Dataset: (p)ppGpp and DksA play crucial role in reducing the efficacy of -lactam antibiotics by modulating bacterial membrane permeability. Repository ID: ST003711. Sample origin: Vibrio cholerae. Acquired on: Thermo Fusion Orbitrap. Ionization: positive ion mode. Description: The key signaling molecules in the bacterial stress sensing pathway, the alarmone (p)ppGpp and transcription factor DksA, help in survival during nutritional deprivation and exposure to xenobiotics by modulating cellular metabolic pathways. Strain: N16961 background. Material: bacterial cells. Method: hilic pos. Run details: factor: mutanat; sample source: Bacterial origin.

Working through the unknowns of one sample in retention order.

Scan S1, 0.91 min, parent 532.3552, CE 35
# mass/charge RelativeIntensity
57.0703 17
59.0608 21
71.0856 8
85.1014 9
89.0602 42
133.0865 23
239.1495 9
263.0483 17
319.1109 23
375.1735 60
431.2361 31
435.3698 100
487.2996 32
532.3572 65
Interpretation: Neutral losses: C2H7N to 487.2996. No formula scored well. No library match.

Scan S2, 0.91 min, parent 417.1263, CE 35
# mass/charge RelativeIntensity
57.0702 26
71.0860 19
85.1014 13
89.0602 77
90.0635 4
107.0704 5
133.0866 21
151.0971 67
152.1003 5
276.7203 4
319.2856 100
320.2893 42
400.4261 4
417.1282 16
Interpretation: No formula scored well. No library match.

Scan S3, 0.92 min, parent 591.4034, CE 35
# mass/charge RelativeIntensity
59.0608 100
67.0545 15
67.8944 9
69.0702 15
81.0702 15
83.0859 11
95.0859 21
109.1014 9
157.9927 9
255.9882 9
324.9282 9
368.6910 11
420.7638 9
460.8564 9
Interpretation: No formula scored well. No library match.

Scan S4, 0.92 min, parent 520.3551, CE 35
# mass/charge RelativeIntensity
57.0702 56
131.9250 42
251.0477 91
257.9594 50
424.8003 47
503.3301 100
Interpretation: Tentatively bis(4-nonylphenyl) hydrogen phosphate, CCCCCCCCCc1ccc(OP(=O)(O)Oc2ccc(CCCCCCCCC)cc2)cc1 (C30H47O4P, [M+NH4]+).
Structure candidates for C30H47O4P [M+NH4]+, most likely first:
bis(4-nonylphenyl) hydrogen phosphate, CCCCCCCCCc1ccc(OP(=O)(O)Oc2ccc(CCCCCCCCC)cc2)cc1: 0.57
other: 0.43
Assigned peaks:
57.0702 C4H9+
251.0477 C12H12O4P+
503.3301 C30H48O4P+ loss of NH3

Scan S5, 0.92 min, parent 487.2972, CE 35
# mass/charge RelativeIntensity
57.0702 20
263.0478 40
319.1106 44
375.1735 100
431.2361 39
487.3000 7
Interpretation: Tentatively CC(C)(C)c1cc2c(c(C(C)(C)C)c1)OP(=O)(O)Oc1c(cc(C(C)(C)C)cc1C(C)(C)C)C2 (C29H43O4P, [M+H]+).
Structure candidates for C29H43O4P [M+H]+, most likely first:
CC(C)(C)c1cc2c(c(C(C)(C)C)c1)OP(=O)(O)Oc1c(cc(C(C)(C)C)cc1C(C)(C)C)C2: 0.54
CC(C)(C)c1ccc2c(C(C)(C)C)c1Cc1c(C(C)(C)C)ccc(c1C(C)(C)C)OP(=O)(O)O2: 0.04
COP1(=O)Oc2c(cc(C(C)(C)C)cc2C(C)(C)C)-c2cc(C(C)(C)C)cc(C(C)(C)C)c2O1: 0.04
CC(C)(C)c1cc2c(c(C(C)(C)C)c1)Cc1c(cc(C(C)(C)C)cc1C(C)(C)C)OP(=O)(O)O2: 0.04
other: 0.34
Assigned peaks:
57.0702 C4H9+
263.0478 C13H12O4P+
319.1106 C17H20O4P+
375.1735 C21H28O4P+
431.2361 C25H36O4P+ loss of C4H8
487.3000 precursor

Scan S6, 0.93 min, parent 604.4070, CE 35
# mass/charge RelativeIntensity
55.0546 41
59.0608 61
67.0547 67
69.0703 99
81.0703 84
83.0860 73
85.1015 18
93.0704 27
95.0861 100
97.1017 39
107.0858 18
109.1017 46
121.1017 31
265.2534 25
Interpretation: Best ion formula, uncertain: C31H58NO10+. The call may need more than this one scan.
Structure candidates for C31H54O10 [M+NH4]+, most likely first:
CCCCCCCCCc1ccc(OCCOCCOCCOCCOCCOCCOCCOCC(=O)O)cc1: 0.38
other: 0.62
Assigned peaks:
55.0546 C4H7+
67.0547 C5H7+
69.0703 C5H9+
81.0703 C6H9+
83.0860 C6H11+
85.1015 C6H13+
93.0704 C7H9+
95.0861 C7H11+
97.1017 C7H13+
107.0858 C8H11+
109.1017 C8H13+
121.1017 C9H13+
265.2534 C18H33O+

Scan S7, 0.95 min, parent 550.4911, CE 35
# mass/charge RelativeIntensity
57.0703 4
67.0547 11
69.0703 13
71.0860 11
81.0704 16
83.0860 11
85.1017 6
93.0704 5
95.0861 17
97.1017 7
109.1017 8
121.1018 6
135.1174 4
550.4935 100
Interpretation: Best ion formula, uncertain: C35H65O4+.

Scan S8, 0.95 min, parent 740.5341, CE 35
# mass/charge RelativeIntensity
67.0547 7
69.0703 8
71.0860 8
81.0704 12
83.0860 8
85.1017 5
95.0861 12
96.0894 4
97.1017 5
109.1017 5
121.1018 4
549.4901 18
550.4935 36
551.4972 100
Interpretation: Best ion formula, uncertain: C38H77NO10P+.

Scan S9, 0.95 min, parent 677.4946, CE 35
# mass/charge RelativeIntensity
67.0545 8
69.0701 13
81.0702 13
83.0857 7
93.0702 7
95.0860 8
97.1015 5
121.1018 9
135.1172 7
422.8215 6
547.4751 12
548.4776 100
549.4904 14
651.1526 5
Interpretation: Composition C36H71NO8P+; not identified further. The selected precursor is its M+1 isotope peak.

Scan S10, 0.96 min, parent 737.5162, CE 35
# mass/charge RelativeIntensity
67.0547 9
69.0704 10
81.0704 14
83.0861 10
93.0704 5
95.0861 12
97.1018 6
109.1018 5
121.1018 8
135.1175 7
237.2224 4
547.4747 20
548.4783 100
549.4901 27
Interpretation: Composition C38H75NO10P+; not identified further. The selected precursor is its M+1 isotope peak.

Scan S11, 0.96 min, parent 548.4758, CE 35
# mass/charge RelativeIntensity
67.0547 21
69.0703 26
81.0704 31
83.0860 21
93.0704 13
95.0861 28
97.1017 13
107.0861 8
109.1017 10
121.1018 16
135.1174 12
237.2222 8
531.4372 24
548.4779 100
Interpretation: Best ion formula, uncertain: C35H63O4+.

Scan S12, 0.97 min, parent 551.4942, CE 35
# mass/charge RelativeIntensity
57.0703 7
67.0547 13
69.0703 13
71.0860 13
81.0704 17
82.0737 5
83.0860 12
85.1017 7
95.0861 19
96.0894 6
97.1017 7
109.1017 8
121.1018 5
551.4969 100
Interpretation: Best ion formula, uncertain: C35H65O4+.

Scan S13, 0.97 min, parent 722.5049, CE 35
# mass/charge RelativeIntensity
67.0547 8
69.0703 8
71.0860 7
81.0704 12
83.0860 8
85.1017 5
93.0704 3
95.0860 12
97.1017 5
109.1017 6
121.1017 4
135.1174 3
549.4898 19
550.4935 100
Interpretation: Composition C38H74O10P+; not identified further. The selected precursor is its M+1 isotope peak.

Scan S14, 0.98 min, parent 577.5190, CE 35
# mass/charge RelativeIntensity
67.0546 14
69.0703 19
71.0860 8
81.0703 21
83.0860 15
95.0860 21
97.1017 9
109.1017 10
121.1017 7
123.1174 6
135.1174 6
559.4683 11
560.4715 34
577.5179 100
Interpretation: No formula scored well. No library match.

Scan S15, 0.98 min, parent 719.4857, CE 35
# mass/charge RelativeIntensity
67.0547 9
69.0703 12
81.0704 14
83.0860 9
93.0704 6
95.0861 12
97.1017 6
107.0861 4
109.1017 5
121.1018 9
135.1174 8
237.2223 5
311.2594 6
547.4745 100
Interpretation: Best ion formula, uncertain: C38H72O10P+.
Assigned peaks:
67.0547 C5H7+
69.0703 C5H9+
81.0704 C6H9+
83.0860 C6H11+
93.0704 C7H9+
95.0861 C7H11+
97.1017 C7H13+
109.1017 C8H13+
121.1018 C9H13+
135.1174 C10H15+
237.2223 C16H29O+
311.2594 C19H35O3+
547.4745 C35H63O4+

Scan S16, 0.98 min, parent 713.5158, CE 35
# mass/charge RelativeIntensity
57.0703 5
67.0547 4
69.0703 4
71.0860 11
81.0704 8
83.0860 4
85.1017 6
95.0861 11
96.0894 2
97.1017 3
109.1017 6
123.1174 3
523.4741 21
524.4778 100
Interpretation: No formula scored well. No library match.

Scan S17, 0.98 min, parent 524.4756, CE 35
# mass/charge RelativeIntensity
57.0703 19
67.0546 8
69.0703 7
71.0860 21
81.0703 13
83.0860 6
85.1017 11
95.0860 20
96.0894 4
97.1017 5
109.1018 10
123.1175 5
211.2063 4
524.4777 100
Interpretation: Best ion formula, uncertain: C33H63O4+.

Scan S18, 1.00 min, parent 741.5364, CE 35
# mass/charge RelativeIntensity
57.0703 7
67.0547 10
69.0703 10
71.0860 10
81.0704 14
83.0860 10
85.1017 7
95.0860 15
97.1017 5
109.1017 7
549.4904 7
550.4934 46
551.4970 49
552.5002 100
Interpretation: No formula scored well. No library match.

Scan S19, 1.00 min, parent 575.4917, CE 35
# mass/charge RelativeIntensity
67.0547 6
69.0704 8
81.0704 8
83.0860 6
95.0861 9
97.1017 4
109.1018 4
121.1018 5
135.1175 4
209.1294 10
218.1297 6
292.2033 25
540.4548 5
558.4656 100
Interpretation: C34H63N4O3+; most likely C34H59N3O3 as [M+NH4]+. No structure assigned. The spectrum may be mixed.
Structure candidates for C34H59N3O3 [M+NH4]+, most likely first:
CCCCCCCCCCCCCCCCCC(=O)Nc1cc(NC(=O)C(C)(C)C)cc(NC(=O)C(C)(C)C)c1 (in silico): 0.10
other: 0.90
Assigned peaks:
67.0547 C5H7+
69.0704 C5H9+
81.0704 C6H9+
83.0860 C6H11+
95.0861 C7H11+
97.1017 C7H13+
121.1018 C9H13+
209.1294 C11H17N2O2+
218.1297 C12H16N3O+
292.2033 C16H26N3O2+
540.4548 C34H58N3O2+ loss of H2O + NH3
558.4656 C34H60N3O3+ loss of NH3

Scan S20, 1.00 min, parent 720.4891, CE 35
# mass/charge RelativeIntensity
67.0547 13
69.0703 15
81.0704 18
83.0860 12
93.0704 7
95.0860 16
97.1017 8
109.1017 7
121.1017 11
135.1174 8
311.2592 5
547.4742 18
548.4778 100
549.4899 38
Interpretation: Composition C38H72O10P+; not identified further. Likely class: Glycerophospholipids. The selected precursor is its M+1 isotope peak.

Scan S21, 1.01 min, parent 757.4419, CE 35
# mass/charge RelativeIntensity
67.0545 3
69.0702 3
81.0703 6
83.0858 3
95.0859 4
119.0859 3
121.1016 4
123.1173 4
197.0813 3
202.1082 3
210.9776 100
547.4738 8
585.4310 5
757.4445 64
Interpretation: Best ion formula, uncertain: C38H71KO10P+.
Assigned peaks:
81.0703 C6H9+
95.0859 C7H11+
210.9776 C3H9KO6P+
547.4738 C35H63O4+
757.4445 precursor

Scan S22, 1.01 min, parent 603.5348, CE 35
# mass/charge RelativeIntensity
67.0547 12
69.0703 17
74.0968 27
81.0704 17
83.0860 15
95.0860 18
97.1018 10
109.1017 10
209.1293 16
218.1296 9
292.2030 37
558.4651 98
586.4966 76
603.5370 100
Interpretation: Composition C39H71O4+; not identified further. A better scan would help confirm this.

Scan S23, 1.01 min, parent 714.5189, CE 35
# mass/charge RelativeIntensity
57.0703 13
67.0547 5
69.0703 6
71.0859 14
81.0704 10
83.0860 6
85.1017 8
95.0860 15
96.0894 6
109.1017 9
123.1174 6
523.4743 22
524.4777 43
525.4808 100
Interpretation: No formula scored well. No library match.

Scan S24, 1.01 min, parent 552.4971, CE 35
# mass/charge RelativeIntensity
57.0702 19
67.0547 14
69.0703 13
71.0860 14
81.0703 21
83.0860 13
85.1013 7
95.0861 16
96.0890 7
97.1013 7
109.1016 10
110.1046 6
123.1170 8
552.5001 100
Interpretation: Tentative formulas, best first: C34H66NO4+ 0.38. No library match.

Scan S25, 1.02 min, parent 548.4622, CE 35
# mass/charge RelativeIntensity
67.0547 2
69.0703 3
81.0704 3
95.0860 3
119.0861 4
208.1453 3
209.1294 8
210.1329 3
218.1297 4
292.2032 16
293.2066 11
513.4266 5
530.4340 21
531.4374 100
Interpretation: Best ion formula, uncertain: C32H59N4O3+. The selected precursor is its M+1 isotope peak.

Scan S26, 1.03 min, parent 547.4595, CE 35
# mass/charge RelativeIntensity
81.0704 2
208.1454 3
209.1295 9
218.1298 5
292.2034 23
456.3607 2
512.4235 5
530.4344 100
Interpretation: C32H59N4O3+; most likely C32H55N3O3 as [M+NH4]+. No structure assigned.
Structure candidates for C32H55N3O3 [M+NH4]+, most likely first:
CCCCCCCCCCCCCCCC(=O)Nc1cc(NC(=O)C(C)(C)C)cc(NC(=O)C(C)(C)C)c1 (in silico): 0.18
other: 0.82
Assigned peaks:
209.1295 C11H17N2O2+
218.1298 C12H16N3O+
292.2034 C16H26N3O2+
512.4235 C32H54N3O2+ loss of H2O + NH3
530.4344 C32H56N3O3+ loss of NH3

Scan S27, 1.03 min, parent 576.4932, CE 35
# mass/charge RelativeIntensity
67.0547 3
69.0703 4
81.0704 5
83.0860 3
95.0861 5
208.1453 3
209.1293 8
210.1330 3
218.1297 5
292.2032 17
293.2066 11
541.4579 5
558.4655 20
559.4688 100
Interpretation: Composition C34H63N4O3+; not identified further. The selected precursor is its M+1 isotope peak.

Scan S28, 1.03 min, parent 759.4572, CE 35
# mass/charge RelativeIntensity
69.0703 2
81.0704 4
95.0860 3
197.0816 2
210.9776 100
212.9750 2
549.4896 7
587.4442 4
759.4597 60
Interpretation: Best ion formula, uncertain: C38H73KO10P+.
Assigned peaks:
210.9776 C3H9KO6P+
549.4896 C35H65O4+
759.4597 precursor

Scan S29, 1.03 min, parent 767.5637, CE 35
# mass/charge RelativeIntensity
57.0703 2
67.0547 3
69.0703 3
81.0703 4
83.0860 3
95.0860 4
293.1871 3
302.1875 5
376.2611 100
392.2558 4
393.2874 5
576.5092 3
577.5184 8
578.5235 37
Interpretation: Best ion formula, uncertain: C40H81NO10P+.
